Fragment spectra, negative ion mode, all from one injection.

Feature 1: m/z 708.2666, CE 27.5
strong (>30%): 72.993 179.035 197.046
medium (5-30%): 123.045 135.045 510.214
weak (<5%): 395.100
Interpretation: Ranked ion formulas (unconfirmed): C37H42NO13- 0.60. If right, neutral C37H43NO13, [M-H]-. Assuming C37H42NO13-: assigned ions: 510.214 C28H32NO8-, 197.046 C9H9O5-, 179.035 C9H7O4-, 135.045 C8H7O2-, 123.045 C7H7O2-, 72.993 C2HO3-. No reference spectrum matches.

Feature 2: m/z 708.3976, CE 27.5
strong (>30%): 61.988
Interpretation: Ranked ion formulas (unconfirmed): C37H58NO12- 0.54. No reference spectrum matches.

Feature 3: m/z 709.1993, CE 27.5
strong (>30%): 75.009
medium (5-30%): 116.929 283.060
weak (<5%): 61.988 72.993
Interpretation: By mass alone: 75.009 C2H3O3-. Ranked ion formulas (unconfirmed): C33H33N4O14- 0.10. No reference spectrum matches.

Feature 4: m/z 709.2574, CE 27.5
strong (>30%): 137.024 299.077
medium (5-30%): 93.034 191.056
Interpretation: Ranked ion formulas (unconfirmed): C30H45O19- 0.75. Assuming C30H45O19-: main product ions: 299.077 C13H15O8-, 191.056 C7H11O6-, 137.024 C7H5O3-, 93.034 C6H5O-. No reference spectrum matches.

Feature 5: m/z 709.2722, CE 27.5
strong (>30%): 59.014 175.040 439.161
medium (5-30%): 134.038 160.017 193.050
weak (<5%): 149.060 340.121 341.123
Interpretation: Tentative composition C34H45O16-.
Annotated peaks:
  m/z 439.161 C21H27O10-
  m/z 193.050 C10H9O4-
  m/z 175.040 C10H7O3-
  m/z 59.014 C2H3O2-

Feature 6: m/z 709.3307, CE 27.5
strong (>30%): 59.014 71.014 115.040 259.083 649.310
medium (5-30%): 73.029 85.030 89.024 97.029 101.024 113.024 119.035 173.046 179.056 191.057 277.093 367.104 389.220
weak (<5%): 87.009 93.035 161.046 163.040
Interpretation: Precursor loses C2H4O2 to 649.310. Ranked ion formulas (unconfirmed): C32H53O17- 0.61. Assuming C32H53O17-: fragment formulas: 649.310 C30H49O15-, 389.220 C19H33O8-, 367.104 C17H19O9-, 277.093 C11H17O8-, 259.083 C11H15O7-, 191.057 C7H11O6-, 179.056 C6H11O6-, 173.046 C7H9O5-, 163.040 C9H7O3-, 119.035 C4H7O4-, 115.040 C5H7O3-, 113.024 C5H5O3-, 101.024 C4H5O3-, 97.029 C5H5O2-, 93.035 C6H5O-, 89.024 C3H5O3-, 87.009 C3H3O3-, 85.030 C4H5O2-, 73.029 C3H5O2-, 71.014 C3H3O2-, 59.014 C2H3O2-. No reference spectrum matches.

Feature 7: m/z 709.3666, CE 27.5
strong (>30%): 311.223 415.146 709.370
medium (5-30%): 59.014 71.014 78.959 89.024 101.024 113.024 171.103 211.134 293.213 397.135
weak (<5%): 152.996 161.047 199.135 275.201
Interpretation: Tentative composition C33H57O16-.
Annotated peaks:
  m/z 709.370 C33H57O16- precursor
  m/z 415.146 C15H27O13-
  m/z 397.135 C15H25O12-
  m/z 311.223 C18H31O4-
  m/z 293.213 C18H29O3-
  m/z 211.134 C12H19O3-
  m/z 199.135 C11H19O3-
  m/z 171.103 C9H15O3-
  m/z 113.024 C5H5O3-
  m/z 101.024 C4H5O3-
  m/z 89.024 C3H5O3-
  m/z 71.014 C3H3O2-
  m/z 59.014 C2H3O2-

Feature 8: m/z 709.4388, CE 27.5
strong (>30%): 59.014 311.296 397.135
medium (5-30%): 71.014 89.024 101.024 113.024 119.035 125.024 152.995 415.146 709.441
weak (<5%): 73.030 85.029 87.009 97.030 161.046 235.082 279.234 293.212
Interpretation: By mass alone: 125.024 C6H5O3-, 113.024 C5H5O3-, 101.024 C4H5O3-, 89.024 C3H5O3-, 71.014 C3H3O2-, 59.014 C2H3O2-. Ranked ion formulas (unconfirmed): C36H61N4O10- 0.11. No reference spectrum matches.

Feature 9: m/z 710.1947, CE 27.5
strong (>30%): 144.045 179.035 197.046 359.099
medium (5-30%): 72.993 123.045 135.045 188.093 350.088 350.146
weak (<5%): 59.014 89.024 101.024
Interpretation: Ranked ion formulas (unconfirmed): C31H36NO18- 0.89. If right, neutral C31H37NO18, [M-H]-. Assuming C31H36NO18-: fragments: 359.099 C15H19O10-, 350.146 C14H24NO9-, 350.088 C16H16NO8-, 197.046 C9H9O5-, 188.093 C8H14NO4-, 179.035 C9H7O4-, 144.045 C9H6NO-, 135.045 C8H7O2-, 123.045 C7H7O2-, 72.993 C2HO3-. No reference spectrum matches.

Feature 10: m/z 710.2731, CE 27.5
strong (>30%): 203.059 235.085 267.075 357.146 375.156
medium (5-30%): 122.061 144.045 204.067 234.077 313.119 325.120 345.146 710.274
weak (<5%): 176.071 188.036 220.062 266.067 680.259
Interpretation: No confident formula. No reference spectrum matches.

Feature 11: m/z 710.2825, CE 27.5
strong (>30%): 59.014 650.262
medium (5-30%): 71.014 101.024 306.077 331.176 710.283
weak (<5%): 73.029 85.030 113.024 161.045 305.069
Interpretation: Precursor loses C2H4O2 to 650.262. Ranked ion formulas (unconfirmed): C37H44NO13- 0.57. If right, neutral C37H45NO13, [M-H]-. Assuming C37H44NO13-: assigned ions: 650.262 C35H40NO11-, 331.176 C16H27O7-, 306.077 C18H12NO4-, 161.045 C6H9O5-, 113.024 C5H5O3-, 101.024 C4H5O3-, 71.014 C3H3O2-, 59.014 C2H3O2-. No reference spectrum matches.

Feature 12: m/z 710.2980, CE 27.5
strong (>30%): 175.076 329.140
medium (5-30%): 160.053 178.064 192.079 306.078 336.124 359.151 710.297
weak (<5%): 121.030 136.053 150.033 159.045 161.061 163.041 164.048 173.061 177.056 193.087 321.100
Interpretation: Ranked ion formulas (unconfirmed): C41H44NO10- 0.51. If right, neutral C41H45NO10, [M-H]-. Assuming C41H44NO10-: fragment formulas: 359.151 C20H23O6-, 336.124 C20H18NO4-, 329.140 C19H21O5-, 306.078 C18H12NO4-, 193.087 C11H13O3-, 177.056 C10H9O3-, 175.076 C11H11O2-, 161.061 C10H9O2-, 159.045 C10H7O2-. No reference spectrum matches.

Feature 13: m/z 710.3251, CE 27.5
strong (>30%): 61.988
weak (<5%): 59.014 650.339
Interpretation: No confident formula. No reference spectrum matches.

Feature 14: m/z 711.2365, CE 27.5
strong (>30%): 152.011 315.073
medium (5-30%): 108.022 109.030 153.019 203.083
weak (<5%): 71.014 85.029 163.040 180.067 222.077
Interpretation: By mass alone: 109.030 C6H5O2-. Ranked ion formulas (unconfirmed): C30H39N4O16- 0.09. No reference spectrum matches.

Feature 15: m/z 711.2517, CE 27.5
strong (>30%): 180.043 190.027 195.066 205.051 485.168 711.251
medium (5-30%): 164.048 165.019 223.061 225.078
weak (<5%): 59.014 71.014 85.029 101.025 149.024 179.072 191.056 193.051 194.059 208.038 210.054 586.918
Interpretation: Ion C33H43O17-, likely [M-H]- of C33H44O17; structure open.
Annotated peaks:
  m/z 711.251 C33H43O17- precursor
  m/z 485.168 C22H29O12-
  m/z 225.078 C11H13O5-
  m/z 223.061 C11H11O5-
  m/z 205.051 C11H9O4-
  m/z 195.066 C10H11O4-
  m/z 191.056 C7H11O6-
  m/z 190.027 C10H6O4-•
  m/z 180.043 C9H8O4-•
  m/z 165.019 C8H5O4-
  m/z 164.048 C9H8O3-•
  m/z 149.024 C8H5O3-
  m/z 59.014 C2H3O2-

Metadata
Species named by the depositors: Coptis chinensis
Acquired on: Q Exactive
Project: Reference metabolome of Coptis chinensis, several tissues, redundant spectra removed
